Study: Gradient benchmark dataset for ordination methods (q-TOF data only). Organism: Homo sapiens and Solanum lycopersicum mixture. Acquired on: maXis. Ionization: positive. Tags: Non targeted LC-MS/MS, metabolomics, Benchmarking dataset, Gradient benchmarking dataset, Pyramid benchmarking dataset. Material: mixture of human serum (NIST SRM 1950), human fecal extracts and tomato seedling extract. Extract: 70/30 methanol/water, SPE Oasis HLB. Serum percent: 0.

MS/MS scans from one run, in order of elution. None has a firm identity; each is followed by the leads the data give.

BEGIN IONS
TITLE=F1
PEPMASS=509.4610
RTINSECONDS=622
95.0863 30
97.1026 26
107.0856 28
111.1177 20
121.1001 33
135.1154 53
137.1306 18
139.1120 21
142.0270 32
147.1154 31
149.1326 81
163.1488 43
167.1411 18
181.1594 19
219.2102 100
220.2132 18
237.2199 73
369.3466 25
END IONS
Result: Composition C32H61O4+; not identified further. This scan alone may not settle the call.

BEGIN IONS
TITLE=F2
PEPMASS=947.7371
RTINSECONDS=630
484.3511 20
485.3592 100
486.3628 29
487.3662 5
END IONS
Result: Ion formula probably C58H100NaO8+. This ion alone may not settle the call. (p = 0.62)

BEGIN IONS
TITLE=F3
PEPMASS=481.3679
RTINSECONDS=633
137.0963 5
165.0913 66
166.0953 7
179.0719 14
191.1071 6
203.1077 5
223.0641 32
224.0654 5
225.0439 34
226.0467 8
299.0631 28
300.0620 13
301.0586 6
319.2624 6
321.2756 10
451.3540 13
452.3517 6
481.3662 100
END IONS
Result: Likely siloxane background ion. (p = 0.95)

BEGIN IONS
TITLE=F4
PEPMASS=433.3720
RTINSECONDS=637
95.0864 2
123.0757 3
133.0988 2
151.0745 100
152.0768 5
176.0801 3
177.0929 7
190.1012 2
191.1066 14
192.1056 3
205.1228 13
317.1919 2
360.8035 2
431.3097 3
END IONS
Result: Ranked ion formulas (unconfirmed): C28H49O3+ (39% of fragment height). If right, neutral C28H48O3, [M+H]+.

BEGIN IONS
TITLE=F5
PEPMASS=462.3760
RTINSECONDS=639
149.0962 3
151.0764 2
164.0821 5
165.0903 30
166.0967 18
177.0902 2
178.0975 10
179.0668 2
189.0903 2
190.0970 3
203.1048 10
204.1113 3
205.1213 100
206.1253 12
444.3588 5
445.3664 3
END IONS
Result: Ranked ion formulas (unconfirmed): C25H53NO4P+ (53% of fragment height). Low-mass fragments fit 166.0967 C8H12N3O+.

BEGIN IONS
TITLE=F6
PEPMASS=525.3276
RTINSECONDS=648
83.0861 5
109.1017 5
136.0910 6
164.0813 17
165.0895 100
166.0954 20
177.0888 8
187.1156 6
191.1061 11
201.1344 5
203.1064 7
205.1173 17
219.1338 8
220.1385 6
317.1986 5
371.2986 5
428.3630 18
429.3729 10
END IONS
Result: Low-mass fragments fit 109.1017 C8H13+, 83.0861 C6H11+.

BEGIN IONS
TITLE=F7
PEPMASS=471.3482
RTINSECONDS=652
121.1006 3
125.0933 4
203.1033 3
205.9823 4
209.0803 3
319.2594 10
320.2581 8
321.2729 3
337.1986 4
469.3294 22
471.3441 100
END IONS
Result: Fragment formulas: 319.2594 C19H36NaO2+, 209.0803 C11H13O4+, 203.1033 C11H16NaO2+, 125.0933 C6H14NaO+. Ion formula probably C28H48NaO4+.

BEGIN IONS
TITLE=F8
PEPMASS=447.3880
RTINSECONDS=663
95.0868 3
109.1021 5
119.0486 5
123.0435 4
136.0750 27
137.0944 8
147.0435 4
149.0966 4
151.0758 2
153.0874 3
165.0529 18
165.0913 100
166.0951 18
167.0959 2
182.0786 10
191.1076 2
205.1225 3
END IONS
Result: Ranked ion formulas (unconfirmed): C29H51O3+ (33% of fragment height). Low-mass fragments fit 165.0913 C10H13O2+.
